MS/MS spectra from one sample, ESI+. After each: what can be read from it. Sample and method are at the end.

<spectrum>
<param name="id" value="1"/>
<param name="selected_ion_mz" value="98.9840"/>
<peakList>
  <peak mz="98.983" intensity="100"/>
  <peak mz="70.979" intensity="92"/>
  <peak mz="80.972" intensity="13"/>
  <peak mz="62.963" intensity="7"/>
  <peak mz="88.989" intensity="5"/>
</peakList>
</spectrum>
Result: Reads as inorganic or metal-containing ion. A better scan would help confirm this. RT 14.3 min.

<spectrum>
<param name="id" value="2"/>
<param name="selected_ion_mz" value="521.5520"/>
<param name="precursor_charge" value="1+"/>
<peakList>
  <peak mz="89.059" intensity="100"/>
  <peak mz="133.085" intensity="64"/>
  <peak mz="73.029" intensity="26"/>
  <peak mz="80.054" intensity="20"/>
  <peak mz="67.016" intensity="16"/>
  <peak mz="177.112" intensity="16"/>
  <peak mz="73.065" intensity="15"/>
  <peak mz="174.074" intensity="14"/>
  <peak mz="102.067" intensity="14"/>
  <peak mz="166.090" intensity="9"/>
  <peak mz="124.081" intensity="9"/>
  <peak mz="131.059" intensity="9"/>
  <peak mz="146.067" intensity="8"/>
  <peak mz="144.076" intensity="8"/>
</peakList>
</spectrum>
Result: Not annotated. RT 12.9 min.

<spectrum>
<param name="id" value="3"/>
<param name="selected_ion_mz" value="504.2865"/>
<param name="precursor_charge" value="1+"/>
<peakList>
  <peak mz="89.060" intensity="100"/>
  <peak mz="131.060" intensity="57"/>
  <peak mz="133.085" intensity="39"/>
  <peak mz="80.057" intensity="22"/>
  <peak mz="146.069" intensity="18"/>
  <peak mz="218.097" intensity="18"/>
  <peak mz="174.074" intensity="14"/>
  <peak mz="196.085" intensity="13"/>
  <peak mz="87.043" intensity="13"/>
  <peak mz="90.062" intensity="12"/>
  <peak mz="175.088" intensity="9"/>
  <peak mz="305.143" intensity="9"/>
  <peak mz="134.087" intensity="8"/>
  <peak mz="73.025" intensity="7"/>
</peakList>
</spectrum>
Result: No confident match or formula. RT 12.1 min.

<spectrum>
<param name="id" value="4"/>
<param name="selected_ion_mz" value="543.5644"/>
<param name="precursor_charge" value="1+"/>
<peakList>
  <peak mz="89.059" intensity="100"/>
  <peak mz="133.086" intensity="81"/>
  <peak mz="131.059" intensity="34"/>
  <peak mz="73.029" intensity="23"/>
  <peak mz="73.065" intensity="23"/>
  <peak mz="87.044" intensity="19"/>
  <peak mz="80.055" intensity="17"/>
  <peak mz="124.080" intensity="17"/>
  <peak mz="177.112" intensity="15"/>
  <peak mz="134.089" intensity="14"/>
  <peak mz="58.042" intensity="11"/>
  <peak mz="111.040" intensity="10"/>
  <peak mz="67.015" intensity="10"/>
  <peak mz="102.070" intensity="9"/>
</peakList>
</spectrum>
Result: Unassigned. RT 13.0 min.

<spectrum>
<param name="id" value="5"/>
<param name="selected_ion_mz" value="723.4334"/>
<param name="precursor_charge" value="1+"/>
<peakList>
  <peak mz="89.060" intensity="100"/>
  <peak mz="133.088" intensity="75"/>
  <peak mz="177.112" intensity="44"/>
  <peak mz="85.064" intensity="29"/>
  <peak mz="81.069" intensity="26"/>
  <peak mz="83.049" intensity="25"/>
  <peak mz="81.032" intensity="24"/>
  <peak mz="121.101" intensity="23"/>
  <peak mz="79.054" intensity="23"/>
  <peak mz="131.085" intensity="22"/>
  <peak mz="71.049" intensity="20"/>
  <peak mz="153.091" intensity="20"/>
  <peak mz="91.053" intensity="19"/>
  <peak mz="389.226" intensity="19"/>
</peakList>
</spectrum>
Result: [M+H]+ of C32H66O17, probably HO-PEG16-OH, OCCOCCOCCOCCOCCOCCOCCOCCOCCOCCOCCOCCOCCOCCOCCOCCO. RT 11.8 min.
Possible structures for C32H66O17 [M+H]+ (probability): HO-PEG16-OH, OCCOCCOCCOCCOCCOCCOCCOCCOCCOCCOCCOCCOCCOCCOCCOCCO, p=0.82 | something else, p=0.18
Assigned peaks: 71.049 C4H7O+ | 79.054 C6H7+ | 81.032 C5H5O+ | 81.069 C6H9+ | 83.049 C5H7O+ | 85.064 C5H9O+ | 89.060 C4H9O2+ (piece *CCOCCO) | 91.053 C7H7+ | 121.101 C9H13+ | 131.085 C10H11+ | 153.091 C9H13O2+ | 177.112 C8H17O4+ (piece *CCOCCOCCOCCO) | 389.226 C30H29+

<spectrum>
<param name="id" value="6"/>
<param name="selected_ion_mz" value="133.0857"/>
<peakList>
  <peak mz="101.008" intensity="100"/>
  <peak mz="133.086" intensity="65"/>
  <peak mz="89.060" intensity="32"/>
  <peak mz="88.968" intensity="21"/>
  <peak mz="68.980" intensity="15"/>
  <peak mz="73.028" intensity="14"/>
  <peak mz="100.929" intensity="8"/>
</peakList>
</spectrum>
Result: Unassigned. RT 11.2 min.

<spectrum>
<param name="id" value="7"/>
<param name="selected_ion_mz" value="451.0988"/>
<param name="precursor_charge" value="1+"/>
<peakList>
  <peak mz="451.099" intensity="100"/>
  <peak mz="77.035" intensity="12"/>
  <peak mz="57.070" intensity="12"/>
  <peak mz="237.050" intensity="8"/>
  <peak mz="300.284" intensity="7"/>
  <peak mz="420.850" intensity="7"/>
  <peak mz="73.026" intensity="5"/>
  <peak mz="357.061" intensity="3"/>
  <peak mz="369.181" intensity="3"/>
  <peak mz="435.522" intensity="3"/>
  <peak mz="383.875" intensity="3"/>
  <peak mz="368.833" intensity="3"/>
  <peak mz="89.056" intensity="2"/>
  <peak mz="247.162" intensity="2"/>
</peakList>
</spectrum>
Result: Ion formula probably C22H20NaO9+. Another ion of the same compound would help confirm this. RT 13.8 min.

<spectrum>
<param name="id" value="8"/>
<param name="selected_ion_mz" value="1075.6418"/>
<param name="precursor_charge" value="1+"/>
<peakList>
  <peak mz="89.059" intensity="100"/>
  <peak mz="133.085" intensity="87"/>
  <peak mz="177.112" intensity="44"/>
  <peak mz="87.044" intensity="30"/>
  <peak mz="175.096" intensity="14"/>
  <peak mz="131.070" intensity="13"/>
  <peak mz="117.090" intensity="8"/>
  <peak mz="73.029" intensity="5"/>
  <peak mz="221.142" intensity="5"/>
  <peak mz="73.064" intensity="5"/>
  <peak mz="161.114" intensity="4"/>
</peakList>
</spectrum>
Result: Ion formula probably C48H99O25+. RT 11.3 min.
Assigned peaks: 73.029 C3H5O2+ | 73.064 C4H9O+ | 87.044 C4H7O2+ | 89.059 C4H9O2+ | 117.090 C6H13O2+ | 131.070 C6H11O3+ | 133.085 C6H13O3+ | 175.096 C8H15O4+ | 177.112 C8H17O4+

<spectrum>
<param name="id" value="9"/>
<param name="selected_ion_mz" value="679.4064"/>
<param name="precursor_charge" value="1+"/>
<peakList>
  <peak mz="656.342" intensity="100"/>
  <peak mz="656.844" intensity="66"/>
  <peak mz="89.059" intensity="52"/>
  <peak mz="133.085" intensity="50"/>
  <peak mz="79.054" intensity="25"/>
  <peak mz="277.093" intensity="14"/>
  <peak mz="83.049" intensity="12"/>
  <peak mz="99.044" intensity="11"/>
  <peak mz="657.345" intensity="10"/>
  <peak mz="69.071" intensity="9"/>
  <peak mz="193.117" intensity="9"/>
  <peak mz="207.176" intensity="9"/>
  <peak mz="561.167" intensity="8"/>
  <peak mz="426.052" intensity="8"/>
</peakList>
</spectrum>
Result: Ion formula probably C30H63O16+. Much of the strong signal is not assigned to this ion. RT 11.7 min.

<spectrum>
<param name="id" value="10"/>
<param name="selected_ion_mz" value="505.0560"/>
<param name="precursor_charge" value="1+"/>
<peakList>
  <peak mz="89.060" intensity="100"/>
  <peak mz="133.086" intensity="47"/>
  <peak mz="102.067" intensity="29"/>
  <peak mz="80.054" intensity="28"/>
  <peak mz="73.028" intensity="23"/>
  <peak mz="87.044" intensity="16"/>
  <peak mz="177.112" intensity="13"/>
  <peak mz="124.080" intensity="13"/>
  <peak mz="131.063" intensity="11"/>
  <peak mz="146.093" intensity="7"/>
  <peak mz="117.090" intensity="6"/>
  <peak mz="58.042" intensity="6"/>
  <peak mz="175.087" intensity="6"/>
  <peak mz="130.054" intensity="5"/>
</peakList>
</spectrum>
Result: Unassigned. RT 12.9 min.

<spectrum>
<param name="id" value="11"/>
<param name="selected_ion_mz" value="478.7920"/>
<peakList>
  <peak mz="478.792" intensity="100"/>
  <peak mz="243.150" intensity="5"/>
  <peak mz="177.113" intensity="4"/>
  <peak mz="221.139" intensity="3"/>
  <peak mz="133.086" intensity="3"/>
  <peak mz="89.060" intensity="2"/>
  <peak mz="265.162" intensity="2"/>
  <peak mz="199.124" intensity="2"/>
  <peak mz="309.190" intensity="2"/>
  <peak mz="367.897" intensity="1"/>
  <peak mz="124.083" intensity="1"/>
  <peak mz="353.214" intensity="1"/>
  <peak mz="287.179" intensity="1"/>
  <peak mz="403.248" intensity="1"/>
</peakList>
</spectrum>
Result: Unassigned. RT 12.8 min.

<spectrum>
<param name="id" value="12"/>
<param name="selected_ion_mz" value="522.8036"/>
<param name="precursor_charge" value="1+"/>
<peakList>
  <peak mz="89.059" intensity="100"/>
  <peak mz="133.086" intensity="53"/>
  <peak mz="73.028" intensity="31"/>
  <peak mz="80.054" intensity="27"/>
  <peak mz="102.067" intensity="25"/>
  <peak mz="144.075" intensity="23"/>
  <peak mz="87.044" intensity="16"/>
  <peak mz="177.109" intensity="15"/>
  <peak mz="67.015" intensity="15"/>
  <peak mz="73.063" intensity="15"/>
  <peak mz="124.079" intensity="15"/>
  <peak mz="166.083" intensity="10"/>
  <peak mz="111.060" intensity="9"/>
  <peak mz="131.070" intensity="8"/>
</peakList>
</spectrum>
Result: No confident match or formula. RT 12.9 min.

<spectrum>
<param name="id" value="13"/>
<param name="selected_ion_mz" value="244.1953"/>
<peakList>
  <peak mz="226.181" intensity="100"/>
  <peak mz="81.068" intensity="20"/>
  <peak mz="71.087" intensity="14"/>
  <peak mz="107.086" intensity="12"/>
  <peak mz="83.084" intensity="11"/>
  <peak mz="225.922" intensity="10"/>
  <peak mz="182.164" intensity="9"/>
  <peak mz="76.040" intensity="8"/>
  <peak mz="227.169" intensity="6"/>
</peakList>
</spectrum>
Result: No confident match or formula. RT 13.3 min.

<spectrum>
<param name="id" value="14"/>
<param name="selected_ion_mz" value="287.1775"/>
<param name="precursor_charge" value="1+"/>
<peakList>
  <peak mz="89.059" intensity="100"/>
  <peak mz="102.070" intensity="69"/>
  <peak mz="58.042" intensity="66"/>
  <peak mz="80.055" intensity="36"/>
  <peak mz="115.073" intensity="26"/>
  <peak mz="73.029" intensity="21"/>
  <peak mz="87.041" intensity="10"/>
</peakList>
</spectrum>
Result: No confident match or formula. RT 12.1 min.

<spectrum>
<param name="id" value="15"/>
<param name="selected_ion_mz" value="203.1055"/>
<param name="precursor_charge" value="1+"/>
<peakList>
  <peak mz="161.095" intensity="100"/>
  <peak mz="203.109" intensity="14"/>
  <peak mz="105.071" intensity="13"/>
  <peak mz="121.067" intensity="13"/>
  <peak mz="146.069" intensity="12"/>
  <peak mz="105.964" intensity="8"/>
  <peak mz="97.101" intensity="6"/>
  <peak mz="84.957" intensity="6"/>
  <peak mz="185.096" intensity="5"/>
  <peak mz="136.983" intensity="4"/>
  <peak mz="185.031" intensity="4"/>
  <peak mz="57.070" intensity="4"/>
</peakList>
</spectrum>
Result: Ion formula probably C13H15O2+. A better scan would help confirm this. RT 13.9 min.
Assigned peaks: 57.070 C4H9+ | 105.071 C8H9+ | 161.095 C11H13O+ | 185.096 C13H13O+

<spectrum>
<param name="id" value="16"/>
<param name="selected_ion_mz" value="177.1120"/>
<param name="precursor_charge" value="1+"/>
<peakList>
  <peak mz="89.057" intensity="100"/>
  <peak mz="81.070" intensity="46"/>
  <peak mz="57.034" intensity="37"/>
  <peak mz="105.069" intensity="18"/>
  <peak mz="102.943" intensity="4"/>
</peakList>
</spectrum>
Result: The ion is C8H17O4+. RT 11.2 min.
Assigned peaks: 57.034 C3H5O+ | 81.070 C6H9+ | 105.069 C8H9+

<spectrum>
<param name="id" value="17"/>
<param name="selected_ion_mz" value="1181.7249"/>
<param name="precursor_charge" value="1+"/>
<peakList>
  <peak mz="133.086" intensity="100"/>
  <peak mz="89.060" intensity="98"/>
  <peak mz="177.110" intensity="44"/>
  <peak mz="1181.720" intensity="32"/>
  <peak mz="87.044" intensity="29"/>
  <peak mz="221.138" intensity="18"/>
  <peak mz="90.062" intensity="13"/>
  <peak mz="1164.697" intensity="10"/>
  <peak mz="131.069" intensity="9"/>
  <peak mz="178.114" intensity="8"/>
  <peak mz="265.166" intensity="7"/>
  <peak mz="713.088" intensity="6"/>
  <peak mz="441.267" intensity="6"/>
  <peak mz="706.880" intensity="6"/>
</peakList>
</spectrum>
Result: Neutral losses: NH3 to 1164.697. RT 11.5 min.

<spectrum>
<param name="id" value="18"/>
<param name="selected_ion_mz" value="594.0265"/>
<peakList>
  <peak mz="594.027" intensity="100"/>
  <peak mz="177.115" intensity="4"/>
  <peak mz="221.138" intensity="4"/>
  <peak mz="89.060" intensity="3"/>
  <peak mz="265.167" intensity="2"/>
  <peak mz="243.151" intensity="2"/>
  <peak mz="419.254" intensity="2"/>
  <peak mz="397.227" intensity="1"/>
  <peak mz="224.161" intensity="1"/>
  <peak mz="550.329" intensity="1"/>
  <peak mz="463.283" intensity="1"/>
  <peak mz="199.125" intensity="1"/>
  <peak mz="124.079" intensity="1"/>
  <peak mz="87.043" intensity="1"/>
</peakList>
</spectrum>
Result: No annotation. RT 12.7 min.

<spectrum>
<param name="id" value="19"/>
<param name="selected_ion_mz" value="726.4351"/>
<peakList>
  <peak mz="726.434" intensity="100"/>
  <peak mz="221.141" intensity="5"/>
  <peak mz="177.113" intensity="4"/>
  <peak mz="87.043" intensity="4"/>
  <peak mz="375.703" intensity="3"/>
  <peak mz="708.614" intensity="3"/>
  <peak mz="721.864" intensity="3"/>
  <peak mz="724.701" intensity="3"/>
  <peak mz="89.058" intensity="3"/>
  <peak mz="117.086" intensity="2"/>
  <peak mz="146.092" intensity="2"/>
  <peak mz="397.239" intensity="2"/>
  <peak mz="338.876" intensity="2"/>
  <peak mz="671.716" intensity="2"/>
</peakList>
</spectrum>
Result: Unknown. RT 13.1 min.

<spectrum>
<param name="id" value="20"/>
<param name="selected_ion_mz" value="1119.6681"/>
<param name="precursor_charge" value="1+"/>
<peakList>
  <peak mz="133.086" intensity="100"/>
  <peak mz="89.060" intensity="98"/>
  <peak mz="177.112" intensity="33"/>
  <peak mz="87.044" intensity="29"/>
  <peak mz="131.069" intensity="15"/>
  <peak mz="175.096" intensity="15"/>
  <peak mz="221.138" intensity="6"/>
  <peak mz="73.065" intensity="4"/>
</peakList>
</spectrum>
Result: Ion formula probably C50H103O26+. Another ion of the same compound would help confirm this. RT 11.4 min.
Assigned peaks: 73.065 C4H9O+ | 87.044 C4H7O2+ | 89.060 C4H9O2+ | 131.069 C6H11O3+ | 133.086 C6H13O3+ | 175.096 C8H15O4+ | 177.112 C8H17O4+ | 221.138 C10H21O5+

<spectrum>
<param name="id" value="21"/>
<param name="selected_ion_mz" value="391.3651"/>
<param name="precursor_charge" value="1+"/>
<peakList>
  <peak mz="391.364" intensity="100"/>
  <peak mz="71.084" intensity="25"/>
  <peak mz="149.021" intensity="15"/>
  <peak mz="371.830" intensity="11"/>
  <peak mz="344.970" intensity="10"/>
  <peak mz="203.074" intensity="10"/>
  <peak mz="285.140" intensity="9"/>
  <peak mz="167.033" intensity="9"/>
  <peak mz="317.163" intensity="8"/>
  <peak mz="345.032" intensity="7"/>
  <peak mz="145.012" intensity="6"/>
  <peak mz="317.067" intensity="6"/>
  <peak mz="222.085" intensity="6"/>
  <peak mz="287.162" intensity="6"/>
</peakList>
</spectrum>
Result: Ion formula probably C23H48N2NaO+. Another ion of the same compound would help confirm this. RT 13.5 min.

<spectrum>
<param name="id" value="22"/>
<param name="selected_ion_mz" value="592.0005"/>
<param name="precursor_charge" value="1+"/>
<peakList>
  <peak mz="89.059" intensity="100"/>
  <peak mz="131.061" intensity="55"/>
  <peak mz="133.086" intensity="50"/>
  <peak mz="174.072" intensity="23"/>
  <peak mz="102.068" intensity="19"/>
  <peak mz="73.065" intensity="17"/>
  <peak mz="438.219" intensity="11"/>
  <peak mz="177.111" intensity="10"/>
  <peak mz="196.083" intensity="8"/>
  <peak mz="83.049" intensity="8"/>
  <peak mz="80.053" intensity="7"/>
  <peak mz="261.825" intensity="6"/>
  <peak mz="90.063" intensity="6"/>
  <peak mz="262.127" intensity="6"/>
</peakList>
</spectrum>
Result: Not annotated. RT 12.5 min.

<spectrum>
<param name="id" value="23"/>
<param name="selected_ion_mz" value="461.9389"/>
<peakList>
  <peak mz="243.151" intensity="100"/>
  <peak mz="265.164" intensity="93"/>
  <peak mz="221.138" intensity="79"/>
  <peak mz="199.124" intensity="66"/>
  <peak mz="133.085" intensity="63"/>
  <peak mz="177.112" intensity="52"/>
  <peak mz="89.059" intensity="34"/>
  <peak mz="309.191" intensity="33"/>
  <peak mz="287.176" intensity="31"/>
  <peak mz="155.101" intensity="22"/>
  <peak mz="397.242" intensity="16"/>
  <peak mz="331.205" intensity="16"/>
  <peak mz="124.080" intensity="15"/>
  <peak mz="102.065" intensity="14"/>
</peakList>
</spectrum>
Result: Unknown. RT 11.9 min.

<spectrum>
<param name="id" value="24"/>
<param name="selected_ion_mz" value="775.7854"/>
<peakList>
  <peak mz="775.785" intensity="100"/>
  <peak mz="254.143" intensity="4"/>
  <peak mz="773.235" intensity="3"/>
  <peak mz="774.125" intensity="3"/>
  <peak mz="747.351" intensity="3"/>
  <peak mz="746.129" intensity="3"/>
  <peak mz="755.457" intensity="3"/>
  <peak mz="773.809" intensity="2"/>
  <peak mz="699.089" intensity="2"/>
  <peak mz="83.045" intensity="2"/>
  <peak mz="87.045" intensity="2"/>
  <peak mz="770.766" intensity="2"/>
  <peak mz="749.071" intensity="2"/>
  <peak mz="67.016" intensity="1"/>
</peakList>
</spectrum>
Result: Not annotated. RT 13.2 min.

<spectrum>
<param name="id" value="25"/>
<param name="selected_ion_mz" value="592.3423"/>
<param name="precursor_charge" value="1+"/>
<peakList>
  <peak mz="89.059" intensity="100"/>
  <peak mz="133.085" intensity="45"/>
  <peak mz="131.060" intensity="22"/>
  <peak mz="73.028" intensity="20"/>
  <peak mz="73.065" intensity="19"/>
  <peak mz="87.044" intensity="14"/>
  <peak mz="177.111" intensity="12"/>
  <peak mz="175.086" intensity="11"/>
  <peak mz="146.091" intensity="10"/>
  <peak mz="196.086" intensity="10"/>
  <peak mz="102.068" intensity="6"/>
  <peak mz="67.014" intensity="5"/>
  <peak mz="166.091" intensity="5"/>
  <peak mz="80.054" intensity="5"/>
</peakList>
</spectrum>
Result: Unknown. RT 12.5 min.

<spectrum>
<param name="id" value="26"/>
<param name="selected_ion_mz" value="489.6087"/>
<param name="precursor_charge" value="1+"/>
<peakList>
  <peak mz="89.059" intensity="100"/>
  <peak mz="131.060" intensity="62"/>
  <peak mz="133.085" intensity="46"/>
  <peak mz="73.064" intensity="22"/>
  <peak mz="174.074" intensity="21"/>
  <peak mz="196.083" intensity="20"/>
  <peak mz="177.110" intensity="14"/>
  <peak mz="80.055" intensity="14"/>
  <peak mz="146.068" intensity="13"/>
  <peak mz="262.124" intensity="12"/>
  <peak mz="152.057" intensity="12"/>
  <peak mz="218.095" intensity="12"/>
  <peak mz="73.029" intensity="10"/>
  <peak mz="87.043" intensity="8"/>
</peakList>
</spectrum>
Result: No confident match or formula. RT 12.1 min.

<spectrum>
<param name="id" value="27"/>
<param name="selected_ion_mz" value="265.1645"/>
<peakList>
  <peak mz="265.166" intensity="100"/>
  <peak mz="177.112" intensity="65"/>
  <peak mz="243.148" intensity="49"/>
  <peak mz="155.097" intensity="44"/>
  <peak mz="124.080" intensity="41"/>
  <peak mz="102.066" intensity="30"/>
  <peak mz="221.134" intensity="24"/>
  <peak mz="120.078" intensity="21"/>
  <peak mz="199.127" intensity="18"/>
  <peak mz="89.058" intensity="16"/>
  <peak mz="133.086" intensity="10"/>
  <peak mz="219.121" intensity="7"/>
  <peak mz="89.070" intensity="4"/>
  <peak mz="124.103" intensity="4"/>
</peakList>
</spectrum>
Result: Tentatively 18-Crown-6, C1COCCOCCOCCOCCOCCO1 (C12H24O6, [M+H]+). RT 11.3 min.

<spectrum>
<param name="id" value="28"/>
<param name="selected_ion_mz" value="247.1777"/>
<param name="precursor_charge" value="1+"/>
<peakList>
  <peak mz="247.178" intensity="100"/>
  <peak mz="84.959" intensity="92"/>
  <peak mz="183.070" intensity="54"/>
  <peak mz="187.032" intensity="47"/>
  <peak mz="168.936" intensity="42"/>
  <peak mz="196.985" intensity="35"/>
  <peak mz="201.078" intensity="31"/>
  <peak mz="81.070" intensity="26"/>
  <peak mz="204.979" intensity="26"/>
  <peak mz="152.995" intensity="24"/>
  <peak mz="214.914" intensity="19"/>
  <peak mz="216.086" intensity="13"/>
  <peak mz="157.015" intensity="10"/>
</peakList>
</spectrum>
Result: The ion is C13H24N2NaO+. Another ion of the same compound would help confirm this. Much of the strong signal is not assigned to this ion. RT 13.5 min.

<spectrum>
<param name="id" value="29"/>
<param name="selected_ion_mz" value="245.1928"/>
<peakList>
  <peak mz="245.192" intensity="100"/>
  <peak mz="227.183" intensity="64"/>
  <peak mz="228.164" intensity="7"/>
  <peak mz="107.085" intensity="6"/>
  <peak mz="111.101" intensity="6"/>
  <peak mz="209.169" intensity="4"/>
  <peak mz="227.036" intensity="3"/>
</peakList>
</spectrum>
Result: Neutral losses: H2O to 227.183. Tentative formulas, best first: C14H29OS+ (38% of fragment height). RT 13.2 min.

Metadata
Organism or sample type: Mus musculus
Instrument: 6545 Q-TOF LC/MS
Study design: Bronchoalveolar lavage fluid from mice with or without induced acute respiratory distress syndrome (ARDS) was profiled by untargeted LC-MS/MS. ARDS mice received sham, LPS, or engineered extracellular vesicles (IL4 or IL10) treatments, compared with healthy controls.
Material: bronchoalveolar lavage fluid
Extract: chloroform-methanol-water (1:3:1)
Health: ARDS
Latitude and longitude as deposited: 40.00 N, 83.02 W
Treatment: ARDS, engineered EVs (IL10)
Study: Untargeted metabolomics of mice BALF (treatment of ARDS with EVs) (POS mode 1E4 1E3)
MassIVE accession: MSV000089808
